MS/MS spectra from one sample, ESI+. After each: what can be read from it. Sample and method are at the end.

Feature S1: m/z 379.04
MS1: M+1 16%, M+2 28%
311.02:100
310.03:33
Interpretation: Likely inorganic or metal-containing ion. This scan alone may not settle the call. RT 17.1 min. Collision energy 35.

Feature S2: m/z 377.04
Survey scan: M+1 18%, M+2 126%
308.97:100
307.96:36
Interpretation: Likely inorganic or metal-containing ion. RT 17.1 min. Collision energy 35.

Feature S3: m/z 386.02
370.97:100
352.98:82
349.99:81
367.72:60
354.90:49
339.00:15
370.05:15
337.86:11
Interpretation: Likely inorganic or metal-containing ion. RT 17.1 min. Collision energy 35.

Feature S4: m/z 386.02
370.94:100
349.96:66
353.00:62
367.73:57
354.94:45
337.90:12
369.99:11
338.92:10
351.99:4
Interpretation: Likely inorganic or metal-containing ion. RT 17.2 min. Collision energy 35.

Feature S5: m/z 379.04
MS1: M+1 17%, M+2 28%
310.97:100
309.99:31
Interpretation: Likely inorganic or metal-containing ion. This scan alone may not settle the call. RT 17.2 min. Collision energy 35.

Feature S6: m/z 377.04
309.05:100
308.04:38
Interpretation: Likely inorganic or metal-containing ion. This scan alone may not settle the call. RT 17.2 min. Collision energy 35.

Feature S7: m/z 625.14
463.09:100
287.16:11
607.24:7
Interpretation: Tentatively Luteolin 4'-glucoside 7-galacturonide, O=C(O)C1OC(Oc2cc(O)c3c(=O)cc(-c4ccc(OC5OC(CO)C(O)C(O)C5O)c(O)c4)oc3c2)C(O)C(O)C1O or a related isomer (C27H28O17, [M+H]+). RT 17.9 min. Collision energy 35.
Candidates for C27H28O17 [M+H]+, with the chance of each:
- Luteolin 4'-glucoside 7-galacturonide, O=C(O)C1OC(Oc2cc(O)c3c(=O)cc(-c4ccc(OC5OC(CO)C(O)C(O)C5O)c(O)c4)oc3c2)C(O)C(O)C1O: 52%
- not listed: 48%

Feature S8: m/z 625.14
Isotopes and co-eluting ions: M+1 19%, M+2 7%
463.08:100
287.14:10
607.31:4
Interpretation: Tentative composition C27H29O17+. This scan alone may not settle the call. RT 17.9 min. Collision energy 35.

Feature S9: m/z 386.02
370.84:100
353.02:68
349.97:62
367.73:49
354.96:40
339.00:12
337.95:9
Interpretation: Likely inorganic or metal-containing ion. RT 19.2 min. Collision energy 35.

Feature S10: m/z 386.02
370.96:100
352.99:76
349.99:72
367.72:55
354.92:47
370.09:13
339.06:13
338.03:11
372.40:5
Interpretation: Likely inorganic or metal-containing ion. RT 19.3 min. Collision energy 35.

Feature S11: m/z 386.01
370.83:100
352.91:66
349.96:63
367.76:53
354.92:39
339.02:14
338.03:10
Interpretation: Likely inorganic or metal-containing ion. RT 19.5 min. Collision energy 35.

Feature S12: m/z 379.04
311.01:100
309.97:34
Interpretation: Likely inorganic or metal-containing ion. This scan alone may not settle the call. RT 20.3 min. Collision energy 35.

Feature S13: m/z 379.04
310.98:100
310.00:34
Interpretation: Likely inorganic or metal-containing ion. This scan alone may not settle the call. RT 20.4 min. Collision energy 35.

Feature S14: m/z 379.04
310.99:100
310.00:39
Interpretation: Likely inorganic or metal-containing ion. This scan alone may not settle the call. RT 20.4 min. Collision energy 35.

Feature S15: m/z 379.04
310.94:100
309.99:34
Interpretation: Likely inorganic or metal-containing ion. This scan alone may not settle the call. RT 20.4 min. Collision energy 35.

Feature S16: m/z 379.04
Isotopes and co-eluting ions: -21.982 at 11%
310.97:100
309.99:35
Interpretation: Likely inorganic or metal-containing ion. This scan alone may not settle the call. RT 20.5 min. Collision energy 35.

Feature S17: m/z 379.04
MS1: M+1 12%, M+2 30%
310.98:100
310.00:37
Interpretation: Likely inorganic or metal-containing ion. This scan alone may not settle the call. RT 20.5 min. Collision energy 35.

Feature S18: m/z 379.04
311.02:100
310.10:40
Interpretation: Likely inorganic or metal-containing ion. This scan alone may not settle the call. RT 20.7 min. Collision energy 35.

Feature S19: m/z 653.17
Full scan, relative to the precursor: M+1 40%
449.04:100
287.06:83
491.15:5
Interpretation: Tentative composition C29H33O17+. RT 20.7 min. Collision energy 35.

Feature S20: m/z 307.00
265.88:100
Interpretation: Likely inorganic or metal-containing ion. RT 20.9 min. Collision energy 35.

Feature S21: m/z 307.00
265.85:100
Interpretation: Likely inorganic or metal-containing ion. RT 20.9 min. Collision energy 35.

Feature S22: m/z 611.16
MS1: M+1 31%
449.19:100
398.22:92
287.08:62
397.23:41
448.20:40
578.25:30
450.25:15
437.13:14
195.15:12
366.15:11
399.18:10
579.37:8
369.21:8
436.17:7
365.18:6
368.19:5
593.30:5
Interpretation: Tentative composition C27H31O16+. This scan alone may not settle the call. RT 21.2 min. Collision energy 35.

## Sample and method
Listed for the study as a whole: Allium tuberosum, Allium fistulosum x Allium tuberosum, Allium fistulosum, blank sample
Instrument: LTQ-FT (Thermo Fisher Scientific)
Sample: tissue: leaf; organism: Allium fistulosum; cultivar: Nissatonegi
Study: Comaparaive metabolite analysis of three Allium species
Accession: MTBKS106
